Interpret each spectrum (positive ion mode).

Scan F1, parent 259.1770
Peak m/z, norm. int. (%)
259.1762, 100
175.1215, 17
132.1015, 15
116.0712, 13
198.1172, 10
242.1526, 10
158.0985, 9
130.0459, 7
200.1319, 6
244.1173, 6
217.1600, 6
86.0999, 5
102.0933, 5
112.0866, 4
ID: Ion formula C11H23N4O3+; adduct and structure open. A better scan would help confirm this. Elutes at 139 s.

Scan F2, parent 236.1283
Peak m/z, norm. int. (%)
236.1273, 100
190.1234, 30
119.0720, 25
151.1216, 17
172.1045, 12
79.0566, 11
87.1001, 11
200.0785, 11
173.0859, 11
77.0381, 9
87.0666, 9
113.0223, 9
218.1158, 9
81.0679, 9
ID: Ion formula probably C13H18NO3+. Elutes at 139 s.

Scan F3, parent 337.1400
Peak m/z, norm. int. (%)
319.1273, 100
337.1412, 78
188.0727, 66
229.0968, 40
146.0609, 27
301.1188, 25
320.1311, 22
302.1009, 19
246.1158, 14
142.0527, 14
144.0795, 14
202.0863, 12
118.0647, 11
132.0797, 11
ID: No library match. Formula: undetermined. Mass differences fit 2 H2O to 301.1188. Low-mass fragments fit 118.0647 C8H8N+. Elutes at 140 s.

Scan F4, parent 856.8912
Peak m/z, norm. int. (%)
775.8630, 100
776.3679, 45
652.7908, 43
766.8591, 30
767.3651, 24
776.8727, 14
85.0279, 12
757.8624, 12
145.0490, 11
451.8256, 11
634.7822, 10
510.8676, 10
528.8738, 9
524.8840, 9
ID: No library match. Formula: undetermined. Low-mass fragments fit 85.0279 C4H5O2+. Elutes at 145 s.

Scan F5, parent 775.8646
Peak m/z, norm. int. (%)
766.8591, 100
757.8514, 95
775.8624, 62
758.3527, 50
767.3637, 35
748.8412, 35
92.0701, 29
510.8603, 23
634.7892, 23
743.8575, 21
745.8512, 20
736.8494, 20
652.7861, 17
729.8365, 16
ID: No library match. Formula: undetermined. Mass differences fit H2O to 757.8514, CH2O to 745.8512. Low-mass fragments fit 92.0701 C3H10NO2+. Elutes at 147 s.

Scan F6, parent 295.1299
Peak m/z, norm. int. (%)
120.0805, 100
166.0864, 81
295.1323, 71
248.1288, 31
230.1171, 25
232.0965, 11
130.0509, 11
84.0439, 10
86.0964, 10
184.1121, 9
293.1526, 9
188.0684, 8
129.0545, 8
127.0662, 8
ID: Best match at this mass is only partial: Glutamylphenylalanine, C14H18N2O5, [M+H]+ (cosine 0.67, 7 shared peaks). Ranked ion formulas (unconfirmed): C14H19N2O5+ (68% of fragment height). Mass differences fit C5H7NO3 to 166.0864. Low-mass fragments fit 166.0864 C9H12NO2+, 129.0545 C6H9O3+, 120.0805 C8H10N+, 86.0964 C5H12N+, 84.0439 C4H6NO+. Often a marker: 120.0805 (phenylalanine immonium); isomers are possible. Elutes at 148 s.

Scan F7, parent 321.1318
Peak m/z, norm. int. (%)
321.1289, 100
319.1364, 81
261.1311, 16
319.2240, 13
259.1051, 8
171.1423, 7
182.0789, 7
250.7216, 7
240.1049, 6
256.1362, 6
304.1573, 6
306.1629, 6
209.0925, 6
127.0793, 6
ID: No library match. Formula: undetermined. Elutes at 150 s.

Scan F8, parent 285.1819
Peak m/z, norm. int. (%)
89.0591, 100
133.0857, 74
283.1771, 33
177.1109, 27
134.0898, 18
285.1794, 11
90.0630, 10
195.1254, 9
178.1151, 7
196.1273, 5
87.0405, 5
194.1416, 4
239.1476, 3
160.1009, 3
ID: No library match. Formula: undetermined. Low-mass fragments fit 133.0857 C6H13O3+, 89.0591 C4H9O2+. Often a marker: 133.0857 (polyethylene glycol unit), 89.0591 (polyethylene glycol unit); isomers are possible. Elutes at 150 s.

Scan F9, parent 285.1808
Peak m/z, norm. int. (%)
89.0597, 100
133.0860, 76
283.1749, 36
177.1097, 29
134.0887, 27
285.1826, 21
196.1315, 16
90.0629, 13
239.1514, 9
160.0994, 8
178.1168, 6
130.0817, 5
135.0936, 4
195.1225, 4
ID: Ion formula probably C14H25N2O4+. This ion alone may not settle the call. Confidence 0.54. Elutes at 151 s.

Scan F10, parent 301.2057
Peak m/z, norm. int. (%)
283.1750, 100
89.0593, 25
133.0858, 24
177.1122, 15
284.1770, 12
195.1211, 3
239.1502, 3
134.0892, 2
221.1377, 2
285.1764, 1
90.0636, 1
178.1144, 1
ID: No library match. Formula: undetermined. Low-mass fragments fit 89.0593 C4H9O2+. Often a marker: 89.0593 (polyethylene glycol unit); isomers are possible. Elutes at 152 s.

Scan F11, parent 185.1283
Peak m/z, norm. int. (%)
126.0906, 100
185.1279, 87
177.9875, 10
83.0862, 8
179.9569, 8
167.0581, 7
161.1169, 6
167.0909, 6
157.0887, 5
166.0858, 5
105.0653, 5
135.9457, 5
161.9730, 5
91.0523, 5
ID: Ion C9H17N2O2+, likely [M+H]+ of C9H16N2O2; structure open. Confidence 0.81. Elutes at 155 s.
Possible structures for C9H16N2O2 [M+H]+ (probability): N-[3-(2-oxopyrrolidin-1-yl)propyl]acetamide, CC(=O)NCCCN1CCCC1=O: 16% | not listed: 84%
Annotated peaks: m/z 185.1279 C9H17N2O2+ (precursor) | m/z 126.0906 C7H12NO+ (C2H5NO lost) | m/z 105.0653 C3H9N2O2+ (C6H8 lost) | m/z 83.0862 C6H11+

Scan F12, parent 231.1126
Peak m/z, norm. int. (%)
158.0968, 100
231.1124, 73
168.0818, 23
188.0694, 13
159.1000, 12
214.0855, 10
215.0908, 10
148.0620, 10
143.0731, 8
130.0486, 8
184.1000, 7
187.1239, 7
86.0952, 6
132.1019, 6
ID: Ion C13H15N2O2+, likely [M+H]+ of C13H14N2O2; structure open. Confidence 0.81. Elutes at 156 s.
Annotated peaks: m/z 231.1124 C13H15N2O2+ (precursor) | m/z 214.0855 C13H12NO2+ (NH3 lost) | m/z 188.0694 C11H10NO2+ (C2H5N lost) | m/z 158.0968 C11H12N+ (C2H3NO2 lost)

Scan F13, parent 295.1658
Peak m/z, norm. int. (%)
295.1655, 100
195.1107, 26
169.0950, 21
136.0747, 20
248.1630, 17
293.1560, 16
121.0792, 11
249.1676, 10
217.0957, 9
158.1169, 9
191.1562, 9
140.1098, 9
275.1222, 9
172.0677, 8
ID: Ion formula probably C15H23N2O4+. A better scan would help confirm this. Elutes at 157 s.

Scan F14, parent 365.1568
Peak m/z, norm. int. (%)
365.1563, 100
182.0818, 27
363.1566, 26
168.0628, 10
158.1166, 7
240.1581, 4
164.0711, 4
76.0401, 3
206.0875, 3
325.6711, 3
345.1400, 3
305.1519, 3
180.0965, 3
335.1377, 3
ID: Ion formula probably C14H30KO8+. This ion alone may not settle the call. Elutes at 157 s.

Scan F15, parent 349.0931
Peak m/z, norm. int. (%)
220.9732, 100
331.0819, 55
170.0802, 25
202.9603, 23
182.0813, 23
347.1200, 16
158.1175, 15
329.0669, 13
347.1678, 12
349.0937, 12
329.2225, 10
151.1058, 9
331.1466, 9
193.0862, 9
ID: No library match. Formula: undetermined. Mass differences fit H2O to 331.0819. Elutes at 161 s.

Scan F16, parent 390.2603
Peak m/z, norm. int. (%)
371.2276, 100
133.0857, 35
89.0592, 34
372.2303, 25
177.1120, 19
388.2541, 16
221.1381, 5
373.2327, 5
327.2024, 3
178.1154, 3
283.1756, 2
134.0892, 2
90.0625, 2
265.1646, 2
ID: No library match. Formula: undetermined. Low-mass fragments fit 133.0857 C6H13O3+, 89.0592 C4H9O2+. Often a marker: 133.0857 (polyethylene glycol unit), 89.0592 (polyethylene glycol unit); isomers are possible. Elutes at 164 s.

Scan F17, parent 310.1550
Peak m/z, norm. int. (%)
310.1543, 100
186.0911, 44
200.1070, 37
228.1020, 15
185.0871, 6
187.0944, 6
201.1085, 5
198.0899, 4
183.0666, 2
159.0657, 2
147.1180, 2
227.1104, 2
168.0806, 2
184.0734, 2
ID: Ion C18H20N3O2+, likely [M+H]+ of C18H19N3O2; structure open. A better scan would help confirm this. Confidence 0.89. Elutes at 166 s.
Possible structures for C18H19N3O2 [M+H]+ (probability): Cc1nccn1CC1CCc2c(c3cccc(O)c3n2C)C1=O: 17% | Cc1nccn1CC1CCc2c(c3cc(O)ccc3n2C)C1=O: 11% | Cc1nccn1CC1CCc2c(c3ccc(O)cc3n2C)C1=O: 11% | not listed: 61%
Annotated peaks: m/z 310.1543 C18H20N3O2+ (precursor) | m/z 228.1020 C14H14NO2+ (C4H6N2 lost) | m/z 200.1070 C13H14NO+ | m/z 186.0911 C12H12NO+ | m/z 168.0806 C12H10N+

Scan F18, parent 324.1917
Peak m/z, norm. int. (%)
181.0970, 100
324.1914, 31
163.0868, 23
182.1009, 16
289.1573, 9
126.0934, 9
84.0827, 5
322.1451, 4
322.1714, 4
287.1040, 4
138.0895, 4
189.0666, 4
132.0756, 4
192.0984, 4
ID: Ion C16H26N3O4+, likely [M+H]+ of C16H25N3O4; structure open. A better scan would help confirm this. Confidence 0.72. Elutes at 166 s.
Annotated peaks: m/z 324.1914 C16H26N3O4+ (precursor) | m/z 181.0970 C9H13N2O2+ | m/z 163.0868 C9H11N2O+

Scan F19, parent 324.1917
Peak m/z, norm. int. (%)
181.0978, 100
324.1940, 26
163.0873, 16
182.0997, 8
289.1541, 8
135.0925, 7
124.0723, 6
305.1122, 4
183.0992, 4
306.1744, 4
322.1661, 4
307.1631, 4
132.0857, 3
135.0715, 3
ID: Ion formula probably C16H26N3O4+. Confidence 0.59. Elutes at 167 s.
Annotated peaks: m/z 324.1940 C16H26N3O4+ (precursor) | m/z 289.1541 C16H21N2O3+ (H2O + NH3 lost) | m/z 181.0978 C9H13N2O2+

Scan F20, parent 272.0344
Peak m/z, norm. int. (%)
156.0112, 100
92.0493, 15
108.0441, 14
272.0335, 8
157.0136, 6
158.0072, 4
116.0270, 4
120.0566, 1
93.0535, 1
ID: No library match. Ranked ion formulas (unconfirmed): C9H10N3O5S+ (92% of fragment height). Low-mass fragments fit 108.0441 C6H6NO+, 92.0493 C6H6N+. Elutes at 168 s.

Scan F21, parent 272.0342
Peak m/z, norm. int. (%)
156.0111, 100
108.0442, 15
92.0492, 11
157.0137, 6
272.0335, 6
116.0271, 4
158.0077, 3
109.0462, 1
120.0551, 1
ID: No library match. Ranked ion formulas (unconfirmed): C9H10N3O5S+ (86% of fragment height). Low-mass fragments fit 108.0442 C6H6NO+, 92.0492 C6H6N+. Elutes at 169 s.

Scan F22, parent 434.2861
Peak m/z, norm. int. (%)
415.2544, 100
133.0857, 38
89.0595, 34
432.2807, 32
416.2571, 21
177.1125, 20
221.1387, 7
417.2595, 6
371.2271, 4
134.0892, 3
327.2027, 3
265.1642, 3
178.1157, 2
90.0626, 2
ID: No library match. Formula: undetermined. Low-mass fragments fit 133.0857 C6H13O3+, 89.0595 C4H9O2+. Often a marker: 133.0857 (polyethylene glycol unit), 89.0595 (polyethylene glycol unit); isomers are possible. Elutes at 169 s.

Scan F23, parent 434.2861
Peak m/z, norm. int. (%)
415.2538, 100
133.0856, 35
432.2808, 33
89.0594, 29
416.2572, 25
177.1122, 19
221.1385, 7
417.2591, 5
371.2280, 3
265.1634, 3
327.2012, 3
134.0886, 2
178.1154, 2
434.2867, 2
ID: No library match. Formula: undetermined. Low-mass fragments fit 133.0856 C6H13O3+, 89.0594 C4H9O2+. Often a marker: 133.0856 (polyethylene glycol unit), 89.0594 (polyethylene glycol unit); isomers are possible. Elutes at 170 s.

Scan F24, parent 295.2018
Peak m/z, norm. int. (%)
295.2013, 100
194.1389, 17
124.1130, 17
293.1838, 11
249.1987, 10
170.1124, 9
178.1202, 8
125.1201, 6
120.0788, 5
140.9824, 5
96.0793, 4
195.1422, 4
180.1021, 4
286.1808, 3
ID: Ion formula probably C16H27N2O3+. A better scan would help confirm this. Elutes at 171 s.

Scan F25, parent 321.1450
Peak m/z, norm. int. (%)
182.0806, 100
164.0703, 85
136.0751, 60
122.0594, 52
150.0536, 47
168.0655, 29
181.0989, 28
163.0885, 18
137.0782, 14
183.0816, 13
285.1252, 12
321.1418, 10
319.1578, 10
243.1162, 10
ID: Ion formula C16H21N2O5+; adduct and structure open. A better scan would help confirm this. Confidence 0.94. Elutes at 173 s.
Annotated peaks: m/z 321.1418 C16H21N2O5+ (precursor) | m/z 182.0806 C9H12NO3+ | m/z 168.0655 C8H10NO3+ | m/z 164.0703 C9H10NO2+ | m/z 136.0751 C8H10NO+ | m/z 122.0594 C7H8NO+

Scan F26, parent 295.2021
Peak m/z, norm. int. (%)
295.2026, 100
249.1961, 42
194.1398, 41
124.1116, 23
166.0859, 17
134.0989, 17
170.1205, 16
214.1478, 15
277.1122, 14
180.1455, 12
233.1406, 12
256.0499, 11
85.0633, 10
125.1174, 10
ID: Ion C16H27N2O3+, likely [M+H]+ of C16H26N2O3; structure open. Elutes at 173 s.

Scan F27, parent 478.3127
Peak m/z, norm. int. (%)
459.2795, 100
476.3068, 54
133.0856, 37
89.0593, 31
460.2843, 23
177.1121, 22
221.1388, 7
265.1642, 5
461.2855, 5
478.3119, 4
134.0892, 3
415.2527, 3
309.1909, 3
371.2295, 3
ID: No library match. Formula: undetermined. Low-mass fragments fit 133.0856 C6H13O3+, 89.0593 C4H9O2+. Often a marker: 133.0856 (polyethylene glycol unit), 89.0593 (polyethylene glycol unit); isomers are possible. Elutes at 174 s.

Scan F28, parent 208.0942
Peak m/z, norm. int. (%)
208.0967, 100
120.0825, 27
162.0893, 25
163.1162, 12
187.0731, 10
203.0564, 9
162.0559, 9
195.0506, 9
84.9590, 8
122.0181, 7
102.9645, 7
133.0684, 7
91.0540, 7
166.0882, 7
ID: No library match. Formula: undetermined. Mass differences fit CH2O2 to 162.0893. Elutes at 176 s.

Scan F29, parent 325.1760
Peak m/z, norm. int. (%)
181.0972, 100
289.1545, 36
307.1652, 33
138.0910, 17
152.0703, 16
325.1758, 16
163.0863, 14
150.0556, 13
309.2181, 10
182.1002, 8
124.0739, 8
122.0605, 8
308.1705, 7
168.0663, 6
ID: Ion C16H25N2O5+, likely [M+H]+ of C16H24N2O5; structure open. Confidence 0.73. Elutes at 177 s.
Annotated peaks: m/z 325.1758 C16H25N2O5+ (precursor) | m/z 307.1652 C16H23N2O4+ (H2O lost) | m/z 289.1545 C16H21N2O3+ (2 H2O lost) | m/z 181.0972 C9H13N2O2+ | m/z 163.0863 C9H11N2O+ | m/z 152.0703 C8H10NO2+ | m/z 150.0556 C8H8NO2+ | m/z 138.0910 C8H12NO+ | m/z 122.0605 C7H8NO+

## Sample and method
Source: Homo sapiens
Mass spectrometer: maXis
Preparation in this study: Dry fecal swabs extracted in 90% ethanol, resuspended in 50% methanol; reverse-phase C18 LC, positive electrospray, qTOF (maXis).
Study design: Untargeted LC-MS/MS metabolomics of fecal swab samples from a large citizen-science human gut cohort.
Sample: material: feces; extract: 90% ethanol, resuspended in 50% methanol; clinical group: unhealthy (not otherwise specified)
Study: AmericanGut3K dataset
